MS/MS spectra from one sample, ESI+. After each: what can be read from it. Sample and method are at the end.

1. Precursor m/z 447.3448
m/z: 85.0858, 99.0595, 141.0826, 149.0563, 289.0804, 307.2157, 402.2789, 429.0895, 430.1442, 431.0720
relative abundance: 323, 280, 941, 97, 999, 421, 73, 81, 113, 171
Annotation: Ion formula probably C28H47O4+. A better scan would help confirm this. Much of the strong signal is not assigned to this ion. Elutes at 14 s.

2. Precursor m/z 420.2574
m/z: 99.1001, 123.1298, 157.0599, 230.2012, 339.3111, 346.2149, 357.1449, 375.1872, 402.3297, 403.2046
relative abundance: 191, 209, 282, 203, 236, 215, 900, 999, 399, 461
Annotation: Small ions: 157.0599 C6H9N2O3+. Elutes at 20 s.

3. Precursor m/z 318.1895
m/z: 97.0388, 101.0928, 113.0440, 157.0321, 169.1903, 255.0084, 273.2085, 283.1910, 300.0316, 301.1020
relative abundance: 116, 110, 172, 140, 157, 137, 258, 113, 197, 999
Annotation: Small ions: 97.0388 C4H5N2O+. Elutes at 17 s.

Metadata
Sample origin: Homo sapiens
Instrument: LTQ Orbitrap Velos
Preparation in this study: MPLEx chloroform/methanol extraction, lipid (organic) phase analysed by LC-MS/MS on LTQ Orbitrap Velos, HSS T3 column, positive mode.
Sample metadata: treatment: mock infection; method: lipidomics, positive mode, HSS T3 column, LTQ Orbitrap Velos; time: 48 h; material: primary human microvascular endothelial cells; extract: MPLEx chloroform phase (lipids)
Study: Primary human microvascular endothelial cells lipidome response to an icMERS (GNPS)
